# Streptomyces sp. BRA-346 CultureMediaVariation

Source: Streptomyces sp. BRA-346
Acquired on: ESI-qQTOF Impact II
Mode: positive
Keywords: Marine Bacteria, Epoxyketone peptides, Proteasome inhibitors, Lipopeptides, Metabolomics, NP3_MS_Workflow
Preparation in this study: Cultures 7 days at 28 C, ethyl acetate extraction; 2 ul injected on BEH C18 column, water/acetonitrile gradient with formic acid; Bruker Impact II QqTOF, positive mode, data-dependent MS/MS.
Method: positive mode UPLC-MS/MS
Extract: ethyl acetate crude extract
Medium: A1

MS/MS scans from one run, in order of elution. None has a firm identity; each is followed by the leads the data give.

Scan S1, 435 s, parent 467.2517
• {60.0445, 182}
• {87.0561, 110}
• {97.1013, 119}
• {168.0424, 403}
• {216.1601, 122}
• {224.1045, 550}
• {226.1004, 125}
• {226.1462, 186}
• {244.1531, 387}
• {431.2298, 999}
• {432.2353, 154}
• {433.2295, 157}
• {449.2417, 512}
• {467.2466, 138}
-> Neutral losses: H2O to 449.2417, 2 H2O to 431.2298. Small ions: 97.1013 C7H13+, 87.0561 C3H7N2O+, 60.0445 C2H6NO+.

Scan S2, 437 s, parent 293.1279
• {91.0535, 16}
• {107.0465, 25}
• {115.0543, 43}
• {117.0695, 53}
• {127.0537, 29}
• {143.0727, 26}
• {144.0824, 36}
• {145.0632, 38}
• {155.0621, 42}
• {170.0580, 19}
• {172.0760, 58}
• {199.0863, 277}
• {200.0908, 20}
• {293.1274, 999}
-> Tentatively 4-({5-[(4-hydroxyphenyl)methyl]pyrazin-2-yl}methyl)phenol, Oc1ccc(Cc2cnc(Cc3ccc(O)cc3)cn2)cc1 or a related isomer (C18H16N2O2, [M+H]+). Likely class: Phenols.
Chance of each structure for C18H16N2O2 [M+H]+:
- 4-({5-[(4-hydroxyphenyl)methyl]pyrazin-2-yl}methyl)phenol, Oc1ccc(Cc2cnc(Cc3ccc(O)cc3)cn2)cc1: 33%
- Lentzeacin C, Oc1ccc(Cc2cncc(Cc3ccc(O)cc3)n2)cc1: 4%
- not listed: 63%
Peak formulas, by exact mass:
- 91.0535: C7H7+
- 115.0543: C9H7+
- 117.0695: C9H9+
- 127.0537: C10H7+
- 172.0760: C11H10NO+
- 199.0863: C12H11N2O+ loss of C6H6O
- 293.1274: precursor

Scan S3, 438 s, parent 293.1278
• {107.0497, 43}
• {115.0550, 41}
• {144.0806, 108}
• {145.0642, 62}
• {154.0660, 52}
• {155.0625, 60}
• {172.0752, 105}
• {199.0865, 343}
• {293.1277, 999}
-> Tentatively 4-({5-[(4-hydroxyphenyl)methyl]pyrazin-2-yl}methyl)phenol, Oc1ccc(Cc2cnc(Cc3ccc(O)cc3)cn2)cc1 or a related isomer (C18H16N2O2, [M+H]+). Likely class: Phenols.
Chance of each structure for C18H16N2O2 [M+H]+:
- 4-({5-[(4-hydroxyphenyl)methyl]pyrazin-2-yl}methyl)phenol, Oc1ccc(Cc2cnc(Cc3ccc(O)cc3)cn2)cc1: 32%
- Lentzeacin C, Oc1ccc(Cc2cncc(Cc3ccc(O)cc3)n2)cc1: 4%
- not listed: 64%
Peak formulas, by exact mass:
- 107.0497: C7H7O+
- 115.0550: C9H7+
- 144.0806: C10H10N+
- 145.0642: C10H9O+
- 154.0660: C11H8N+
- 172.0752: C11H10NO+
- 199.0865: C12H11N2O+ loss of C6H6O
- 293.1277: precursor

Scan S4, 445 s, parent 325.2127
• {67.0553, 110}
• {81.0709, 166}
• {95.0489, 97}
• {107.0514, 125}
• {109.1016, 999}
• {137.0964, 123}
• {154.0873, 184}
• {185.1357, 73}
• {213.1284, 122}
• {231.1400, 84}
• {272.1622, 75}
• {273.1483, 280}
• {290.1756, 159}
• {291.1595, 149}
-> Best ion formula, uncertain: C17H29N2O4+. Another ion of the same compound would help confirm this.
Peak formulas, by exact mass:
- 95.0489: C6H7O+
- 109.1016: C8H13+
- 137.0964: C9H13O+
- 213.1284: C15H17O+
- 290.1756: C17H24NO3+ loss of H2O + NH3

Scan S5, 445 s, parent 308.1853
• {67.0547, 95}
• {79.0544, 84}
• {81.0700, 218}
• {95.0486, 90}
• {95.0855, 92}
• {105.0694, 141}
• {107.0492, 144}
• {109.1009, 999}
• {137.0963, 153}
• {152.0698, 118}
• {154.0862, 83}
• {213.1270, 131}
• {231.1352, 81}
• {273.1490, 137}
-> C17H26NO4+; most likely C17H25NO4 as [M+H]+. No structure assigned.
Chance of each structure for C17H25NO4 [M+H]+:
- 9-Methylstreptimidone, CC=CC(C)=CC(C)C(=O)CC(O)CC1CC(=O)NC(=O)C1: 24%
- Antibiotic S 632-C, CC=CC(C)=CC(C)C(=O)CC1CC(CC(N)=O)CC(=O)O1: 18%
- not listed: 58%
Peak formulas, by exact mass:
- 67.0547: C5H7+
- 79.0544: C6H7+
- 81.0700: C6H9+
- 95.0486: C6H7O+
- 95.0855: C7H11+
- 105.0694: C8H9+
- 107.0492: C7H7O+
- 109.1009: C8H13+
- 137.0963: C9H13O+
- 152.0698: C8H10NO2+
- 154.0862: C8H12NO2+
- 213.1270: C15H17O+ loss of C2H9NO3
- 273.1490: C17H21O3+ loss of H2O + NH3

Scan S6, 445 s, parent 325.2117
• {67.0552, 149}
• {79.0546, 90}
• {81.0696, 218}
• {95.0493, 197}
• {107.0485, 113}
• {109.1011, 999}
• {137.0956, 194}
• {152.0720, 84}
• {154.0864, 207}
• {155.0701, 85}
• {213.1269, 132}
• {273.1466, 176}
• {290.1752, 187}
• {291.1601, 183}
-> Best ion formula, uncertain: C17H29N2O4+.
Chance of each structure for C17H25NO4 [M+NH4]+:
- 9-Methylstreptimidone, CC=CC(C)=CC(C)C(=O)CC(O)CC1CC(=O)NC(=O)C1: 28%
- Antibiotic S 632-C, CC=CC(C)=CC(C)C(=O)CC1CC(CC(N)=O)CC(=O)O1: 13%
- C=CC(C)=CC(C)C(=O)C(C)C(O)CC1CC(=O)NC(=O)C1: 5%
- not listed: 54%
Peak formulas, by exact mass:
- 67.0552: C5H7+
- 79.0546: C6H7+
- 81.0696: C6H9+
- 95.0493: C6H7O+
- 107.0485: C7H7O+
- 109.1011: C8H13+
- 137.0956: C9H13O+
- 154.0864: C8H12NO2+
- 155.0701: C8H11O3+
- 213.1269: C15H17O+
- 290.1752: C17H24NO3+ loss of H2O + NH3

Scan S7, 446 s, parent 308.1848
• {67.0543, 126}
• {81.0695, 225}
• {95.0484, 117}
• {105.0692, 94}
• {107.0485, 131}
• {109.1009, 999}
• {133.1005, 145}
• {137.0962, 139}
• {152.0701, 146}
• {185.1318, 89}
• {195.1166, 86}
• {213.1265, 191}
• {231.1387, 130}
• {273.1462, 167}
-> C17H26NO4+; most likely C17H25NO4 as [M+H]+. No structure assigned.
Chance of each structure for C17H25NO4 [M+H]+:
- 9-Methylstreptimidone, CC=CC(C)=CC(C)C(=O)CC(O)CC1CC(=O)NC(=O)C1: 24%
- Antibiotic S 632-C, CC=CC(C)=CC(C)C(=O)CC1CC(CC(N)=O)CC(=O)O1: 18%
- not listed: 58%
Peak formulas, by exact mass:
- 67.0543: C5H7+
- 81.0695: C6H9+
- 95.0484: C6H7O+
- 105.0692: C8H9+
- 107.0485: C7H7O+
- 109.1009: C8H13+
- 133.1005: C10H13+
- 137.0962: C9H13O+
- 152.0701: C8H10NO2+
- 185.1318: C14H17+
- 195.1166: C15H15+
- 213.1265: C15H17O+ loss of C2H9NO3
- 231.1387: C15H19O2+ loss of C2H7NO2

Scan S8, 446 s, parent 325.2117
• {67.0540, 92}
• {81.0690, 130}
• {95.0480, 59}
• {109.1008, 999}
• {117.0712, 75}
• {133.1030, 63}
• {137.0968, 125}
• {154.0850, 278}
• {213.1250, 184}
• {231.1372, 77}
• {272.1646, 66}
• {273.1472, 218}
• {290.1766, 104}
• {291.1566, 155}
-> Best ion formula, uncertain: C17H29N2O4+.
Chance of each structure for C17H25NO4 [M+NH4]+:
- 9-Methylstreptimidone, CC=CC(C)=CC(C)C(=O)CC(O)CC1CC(=O)NC(=O)C1: 28%
- Antibiotic S 632-C, CC=CC(C)=CC(C)C(=O)CC1CC(CC(N)=O)CC(=O)O1: 13%
- C=CC(C)=CC(C)C(=O)C(C)C(O)CC1CC(=O)NC(=O)C1: 5%
- not listed: 54%
Peak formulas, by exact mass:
- 67.0540: C5H7+
- 81.0690: C6H9+
- 109.1008: C8H13+
- 137.0968: C9H13O+
- 231.1372: C15H19O2+ loss of C2H10N2O2
- 272.1646: C17H22NO2+ loss of 2 H2O + NH3
- 290.1766: C17H24NO3+ loss of H2O + NH3

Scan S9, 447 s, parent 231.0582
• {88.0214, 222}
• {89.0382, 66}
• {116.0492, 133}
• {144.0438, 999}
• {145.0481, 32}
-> Tentatively 3-(4,5-dihydro-1,3-thiazole-2-carbonyl)-1H-indole, O=C(C1=NCCS1)c1c[nH]c2ccccc12 (C12H10N2OS, [M+H]+). Likely class: Indoles and derivatives.
Chance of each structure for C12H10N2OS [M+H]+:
- 3-(4,5-dihydro-1,3-thiazole-2-carbonyl)-1H-indole, O=C(C1=NCCS1)c1c[nH]c2ccccc12: 56%
- not listed: 44%
Peak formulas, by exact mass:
- 88.0214: C3H6NS+
- 89.0382: C7H5+
- 116.0492: C8H6N+
- 144.0438: C9H6NO+ loss of C3H5NS

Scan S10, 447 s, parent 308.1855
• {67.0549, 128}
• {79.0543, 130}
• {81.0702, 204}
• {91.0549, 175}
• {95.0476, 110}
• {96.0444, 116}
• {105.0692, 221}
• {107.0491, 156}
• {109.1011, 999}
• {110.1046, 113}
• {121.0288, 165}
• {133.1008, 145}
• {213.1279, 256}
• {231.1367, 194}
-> C17H26NO4+; most likely C17H25NO4 as [M+H]+. No structure assigned.
Chance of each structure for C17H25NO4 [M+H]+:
- 9-Methylstreptimidone, CC=CC(C)=CC(C)C(=O)CC(O)CC1CC(=O)NC(=O)C1: 24%
- Antibiotic S 632-C, CC=CC(C)=CC(C)C(=O)CC1CC(CC(N)=O)CC(=O)O1: 18%
- not listed: 58%
Peak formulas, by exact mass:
- 67.0549: C5H7+
- 79.0543: C6H7+
- 81.0702: C6H9+
- 91.0549: C7H7+
- 96.0444: C5H6NO+
- 105.0692: C8H9+
- 107.0491: C7H7O+
- 109.1011: C8H13+
- 121.0288: C7H5O2+
- 133.1008: C10H13+
- 213.1279: C15H17O+ loss of C2H9NO3
- 231.1367: C15H19O2+ loss of C2H7NO2

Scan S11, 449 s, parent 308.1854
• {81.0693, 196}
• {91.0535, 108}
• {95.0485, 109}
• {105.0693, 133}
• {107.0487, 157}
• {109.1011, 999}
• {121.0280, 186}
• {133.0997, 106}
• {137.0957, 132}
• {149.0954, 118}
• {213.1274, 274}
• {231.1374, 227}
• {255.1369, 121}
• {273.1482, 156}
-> C17H26NO4+; most likely C17H25NO4 as [M+H]+. No structure assigned.
Chance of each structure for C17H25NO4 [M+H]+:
- 9-Methylstreptimidone, CC=CC(C)=CC(C)C(=O)CC(O)CC1CC(=O)NC(=O)C1: 24%
- Antibiotic S 632-C, CC=CC(C)=CC(C)C(=O)CC1CC(CC(N)=O)CC(=O)O1: 18%
- not listed: 58%
Peak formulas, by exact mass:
- 81.0693: C6H9+
- 91.0535: C7H7+
- 95.0485: C6H7O+
- 105.0693: C8H9+
- 107.0487: C7H7O+
- 109.1011: C8H13+
- 121.0280: C7H5O2+
- 137.0957: C9H13O+
- 149.0954: C10H13O+
- 213.1274: C15H17O+ loss of C2H9NO3
- 231.1374: C15H19O2+ loss of C2H7NO2
- 255.1369: C17H19O2+ loss of 2 H2O + NH3
- 273.1482: C17H21O3+ loss of H2O + NH3

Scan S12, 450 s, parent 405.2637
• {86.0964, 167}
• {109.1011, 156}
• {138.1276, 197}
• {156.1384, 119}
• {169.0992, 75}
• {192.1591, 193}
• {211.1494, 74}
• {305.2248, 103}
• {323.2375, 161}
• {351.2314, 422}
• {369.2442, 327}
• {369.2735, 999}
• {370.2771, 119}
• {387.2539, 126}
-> Neutral losses: H2O to 387.2539, 2 H2O to 369.2442, 3 H2O to 351.2314. Small ions: 138.1276 C9H16N+, 109.1011 C8H13+, 86.0964 C5H12N+.

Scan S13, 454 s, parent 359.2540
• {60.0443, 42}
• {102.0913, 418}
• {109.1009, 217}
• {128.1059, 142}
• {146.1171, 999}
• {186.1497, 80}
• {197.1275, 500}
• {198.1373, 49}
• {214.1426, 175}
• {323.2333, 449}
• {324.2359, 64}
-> C18H35N2O5+; most likely C18H34N2O5 as [M+H]+. No structure assigned. Likely class: Carboxylic acids and derivatives.
Peak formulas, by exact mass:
- 60.0443: C2H6NO+
- 102.0913: C5H12NO+
- 109.1009: C8H13+
- 146.1171: C7H16NO2+
- 186.1497: C10H20NO2+
- 197.1275: C10H17N2O2+
- 214.1426: C11H20NO3+
- 323.2333: C18H31N2O3+ loss of 2 H2O

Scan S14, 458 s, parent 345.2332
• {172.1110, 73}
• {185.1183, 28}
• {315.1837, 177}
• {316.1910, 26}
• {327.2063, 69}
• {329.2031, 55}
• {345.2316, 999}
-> Composition C24H29N2+; not identified further. This scan alone may not settle the call.
Peak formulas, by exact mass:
- 315.1837: C22H23N2+ loss of C2H6
- 329.2031: C23H25N2+ loss of CH4
- 345.2316: precursor

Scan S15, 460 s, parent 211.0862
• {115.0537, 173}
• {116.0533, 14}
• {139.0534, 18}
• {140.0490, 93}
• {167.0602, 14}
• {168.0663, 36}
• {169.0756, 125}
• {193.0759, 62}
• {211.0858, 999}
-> Tentatively 1-acetyl beta carboline, CC(=O)c1nccc2c1[nH]c1ccccc12 or a related isomer (C13H10N2O, [M+H]+).
Chance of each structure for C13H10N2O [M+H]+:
- 1-acetyl beta carboline, CC(=O)c1nccc2c1[nH]c1ccccc12: 48%
- 1-(1H-perimidin-2-yl)ethanone, CC(=O)C1=Nc2cccc3cccc(c23)N1: 6%
- 1-(9H-pyrido[3,4-b]indol-4-yl)ethanone, CC(=O)c1cncc2[nH]c3ccccc3c12: 3%
- not listed: 43%
Peak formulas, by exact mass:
- 115.0537: C9H7+ loss of C4H4N2O
- 139.0534: C11H7+ loss of C2H4N2O
- 140.0490: C10H6N+ loss of C3H5NO
- 167.0602: C11H7N2+ loss of C2H4O
- 169.0756: C11H9N2+ loss of C2H2O
- 193.0759: C13H9N2+ loss of H2O
- 211.0858: precursor

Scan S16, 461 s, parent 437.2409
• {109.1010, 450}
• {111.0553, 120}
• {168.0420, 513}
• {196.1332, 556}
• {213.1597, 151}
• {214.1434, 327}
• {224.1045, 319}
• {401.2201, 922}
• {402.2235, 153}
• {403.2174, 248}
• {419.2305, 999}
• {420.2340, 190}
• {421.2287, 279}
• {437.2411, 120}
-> Neutral losses: H2O to 419.2305, 2 H2O to 401.2201. Small ions: 111.0553 C5H7N2O+, 109.1010 C8H13+.

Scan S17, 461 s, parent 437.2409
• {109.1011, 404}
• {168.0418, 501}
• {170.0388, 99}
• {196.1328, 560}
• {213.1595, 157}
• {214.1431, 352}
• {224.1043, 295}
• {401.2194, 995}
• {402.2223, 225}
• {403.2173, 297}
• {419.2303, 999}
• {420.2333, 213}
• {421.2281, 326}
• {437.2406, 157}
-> Neutral losses: H2O to 419.2303, 2 H2O to 401.2194. Small ions: 109.1011 C8H13+.

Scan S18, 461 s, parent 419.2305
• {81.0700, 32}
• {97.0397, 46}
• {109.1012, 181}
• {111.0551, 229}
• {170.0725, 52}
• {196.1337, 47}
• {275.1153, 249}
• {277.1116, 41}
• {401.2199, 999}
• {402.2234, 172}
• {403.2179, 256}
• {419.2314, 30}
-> Neutral losses: H2O to 401.2199. Small ions: 111.0551 C5H7N2O+, 109.1012 C8H13+. Candidate ion formulas, none certain: C24H32N2NaO3+ (score 0.08, explains 75%).

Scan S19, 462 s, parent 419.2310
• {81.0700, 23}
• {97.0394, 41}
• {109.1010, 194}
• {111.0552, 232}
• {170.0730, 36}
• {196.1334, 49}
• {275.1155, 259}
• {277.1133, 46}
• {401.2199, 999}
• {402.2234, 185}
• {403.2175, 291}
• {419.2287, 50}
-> Neutral losses: H2O to 401.2199. Small ions: 111.0552 C5H7N2O+, 109.1010 C8H13+.

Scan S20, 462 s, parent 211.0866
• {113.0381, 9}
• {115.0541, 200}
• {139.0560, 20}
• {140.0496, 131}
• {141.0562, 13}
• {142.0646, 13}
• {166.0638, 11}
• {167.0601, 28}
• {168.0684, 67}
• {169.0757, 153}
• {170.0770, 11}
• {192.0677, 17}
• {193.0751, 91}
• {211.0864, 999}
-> Tentatively 1-acetyl beta carboline, CC(=O)c1nccc2c1[nH]c1ccccc12 or a related isomer (C13H10N2O, [M+H]+).
Chance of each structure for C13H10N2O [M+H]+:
- 1-acetyl beta carboline, CC(=O)c1nccc2c1[nH]c1ccccc12: 48%
- 1-(1H-perimidin-2-yl)ethanone, CC(=O)C1=Nc2cccc3cccc(c23)N1: 6%
- 1-(9H-pyrido[3,4-b]indol-4-yl)ethanone, CC(=O)c1cncc2[nH]c3ccccc3c12: 3%
- not listed: 43%
Peak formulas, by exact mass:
- 113.0381: C9H5+ loss of C4H6N2O
- 115.0541: C9H7+ loss of C4H4N2O
- 140.0496: C10H6N+ loss of C3H5NO
- 142.0646: C10H8N+ loss of C3H3NO
- 167.0601: C11H7N2+ loss of C2H4O
- 168.0684: C11H8N2+•
- 169.0757: C11H9N2+ loss of C2H2O
- 193.0751: C13H9N2+ loss of H2O
- 211.0864: precursor

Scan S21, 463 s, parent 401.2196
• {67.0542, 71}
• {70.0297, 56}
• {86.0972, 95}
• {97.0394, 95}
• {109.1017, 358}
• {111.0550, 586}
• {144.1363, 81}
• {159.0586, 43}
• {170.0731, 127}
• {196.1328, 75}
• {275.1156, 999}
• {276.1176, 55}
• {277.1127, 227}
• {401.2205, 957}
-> Small ions: 111.0550 C5H7N2O+, 109.1017 C8H13+, 97.0394 C4H5N2O+, 86.0972 C5H12N+, 70.0297 C3H4NO+, 67.0542 C5H7+.

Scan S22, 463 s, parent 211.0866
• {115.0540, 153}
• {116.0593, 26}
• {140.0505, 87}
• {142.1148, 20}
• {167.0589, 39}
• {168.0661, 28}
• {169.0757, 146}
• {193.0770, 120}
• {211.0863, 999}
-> Tentatively 1-acetyl beta carboline, CC(=O)c1nccc2c1[nH]c1ccccc12 or a related isomer (C13H10N2O, [M+H]+).
Chance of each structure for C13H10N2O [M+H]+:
- 1-acetyl beta carboline, CC(=O)c1nccc2c1[nH]c1ccccc12: 47%
- 1-(1H-perimidin-2-yl)ethanone, CC(=O)C1=Nc2cccc3cccc(c23)N1: 6%
- 1-(9H-pyrido[3,4-b]indol-4-yl)ethanone, CC(=O)c1cncc2[nH]c3ccccc3c12: 3%
- not listed: 44%
Peak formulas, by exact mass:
- 115.0540: C9H7+ loss of C4H4N2O
- 169.0757: C11H9N2+ loss of C2H2O
- 193.0770: C13H9N2+ loss of H2O
- 211.0863: precursor

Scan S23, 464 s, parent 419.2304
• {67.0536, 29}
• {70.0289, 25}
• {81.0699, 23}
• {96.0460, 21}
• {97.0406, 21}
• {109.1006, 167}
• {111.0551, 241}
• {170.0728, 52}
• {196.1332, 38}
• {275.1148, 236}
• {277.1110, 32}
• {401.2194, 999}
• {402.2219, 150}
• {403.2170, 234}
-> Neutral losses: H2O to 401.2194. Small ions: 111.0551 C5H7N2O+, 109.1006 C8H13+. Candidate ion formulas, none certain: C24H32N2NaO3+ (score 0.19, explains 75%).

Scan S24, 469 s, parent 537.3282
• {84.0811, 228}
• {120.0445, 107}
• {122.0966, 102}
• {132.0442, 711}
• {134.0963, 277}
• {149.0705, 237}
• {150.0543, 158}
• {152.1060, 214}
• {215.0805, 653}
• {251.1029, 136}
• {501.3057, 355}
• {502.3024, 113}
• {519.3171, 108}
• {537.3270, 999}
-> C27H45N4O7+; most likely C27H44N4O7 as [M+H]+. No structure assigned.
Peak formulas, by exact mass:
- 84.0811: C5H10N+
- 120.0445: C7H6NO+
- 122.0966: C8H12N+
- 132.0442: C8H6NO+
- 134.0963: C9H12N+
- 149.0705: C8H9N2O+
- 150.0543: C8H8NO2+
- 215.0805: C12H11N2O2+
- 251.1029: C12H15N2O4+
- 501.3057: C27H41N4O5+ loss of 2 H2O
- 519.3171: C27H43N4O6+ loss of H2O
- 537.3270: precursor

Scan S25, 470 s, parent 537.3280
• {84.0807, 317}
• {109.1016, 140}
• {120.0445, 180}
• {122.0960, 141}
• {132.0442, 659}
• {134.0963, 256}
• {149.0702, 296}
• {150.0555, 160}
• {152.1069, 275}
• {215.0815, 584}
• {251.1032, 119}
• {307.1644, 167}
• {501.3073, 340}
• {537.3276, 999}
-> C27H45N4O7+; most likely C27H44N4O7 as [M+H]+. No structure assigned.
Peak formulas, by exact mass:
- 84.0807: C5H10N+
- 109.1016: C8H13+
- 120.0445: C7H6NO+
- 122.0960: C8H12N+
- 132.0442: C8H6NO+
- 134.0963: C9H12N+
- 149.0702: C8H9N2O+
- 150.0555: C8H8NO2+
- 152.1069: C9H14NO+
- 215.0815: C12H11N2O2+
- 251.1032: C12H15N2O4+
- 307.1644: C16H23N2O4+
- 501.3073: C27H41N4O5+ loss of 2 H2O
- 537.3276: precursor

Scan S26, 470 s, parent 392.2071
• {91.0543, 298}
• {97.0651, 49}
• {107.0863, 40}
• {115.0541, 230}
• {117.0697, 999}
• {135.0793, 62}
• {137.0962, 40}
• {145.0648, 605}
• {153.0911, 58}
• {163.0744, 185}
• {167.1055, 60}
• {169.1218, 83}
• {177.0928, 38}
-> Best ion formula, uncertain: C21H30NO6+.
Peak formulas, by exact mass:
- 91.0543: C7H7+
- 97.0651: C6H9O+
- 107.0863: C8H11+
- 115.0541: C9H7+
- 117.0697: C9H9+
- 137.0962: C9H13O+
- 145.0648: C10H9O+
- 153.0911: C9H13O2+
- 163.0744: C10H11O2+
- 169.1218: C10H17O2+

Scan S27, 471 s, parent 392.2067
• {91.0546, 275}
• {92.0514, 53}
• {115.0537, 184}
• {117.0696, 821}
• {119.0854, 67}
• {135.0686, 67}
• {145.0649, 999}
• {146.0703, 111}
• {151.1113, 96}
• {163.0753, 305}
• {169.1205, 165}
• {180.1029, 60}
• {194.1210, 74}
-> Best ion formula, uncertain: C21H30NO6+.
Peak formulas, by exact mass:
- 91.0546: C7H7+
- 115.0537: C9H7+
- 117.0696: C9H9+
- 119.0854: C9H11+
- 145.0649: C10H9O+
- 151.1113: C10H15O+
- 163.0753: C10H11O2+
- 180.1029: C10H14NO2+

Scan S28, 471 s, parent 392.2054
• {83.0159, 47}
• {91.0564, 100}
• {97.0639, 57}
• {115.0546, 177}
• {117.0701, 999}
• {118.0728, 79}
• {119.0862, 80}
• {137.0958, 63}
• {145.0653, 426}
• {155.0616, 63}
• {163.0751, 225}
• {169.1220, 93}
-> Best ion formula, uncertain: C21H30NO6+.
Peak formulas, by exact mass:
- 97.0639: C6H9O+
- 115.0546: C9H7+
- 117.0701: C9H9+
- 119.0862: C9H11+
- 137.0958: C9H13O+
- 145.0653: C10H9O+
- 163.0751: C10H11O2+
- 169.1220: C10H17O2+

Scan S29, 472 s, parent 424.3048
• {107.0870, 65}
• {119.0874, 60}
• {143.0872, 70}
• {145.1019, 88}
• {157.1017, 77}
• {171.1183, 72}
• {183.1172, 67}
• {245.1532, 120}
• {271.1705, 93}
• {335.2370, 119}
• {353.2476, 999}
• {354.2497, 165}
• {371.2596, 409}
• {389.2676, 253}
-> [M+NH4]+ of C24H38O5; probably CC(CCC(=O)O)C1CCC2C3C(=O)C(O)C4CC(O)CCC4(C)C3CCC12C or a near isomer.
Chance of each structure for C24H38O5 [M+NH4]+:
- CC(CCC(=O)O)C1CCC2C3C(=O)C(O)C4CC(O)CCC4(C)C3CCC12C: 14%
- not listed: 86%
Peak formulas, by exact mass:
- 145.1019: C11H13+
- 157.1017: C12H13+
- 183.1172: C14H15+
- 335.2370: C24H31O+ loss of H11NO4
- 353.2476: C24H33O2+ loss of H9NO3
- 371.2596: C24H35O3+ loss of 2 H2O + NH3
- 389.2676: C24H37O4+ loss of H2O + NH3
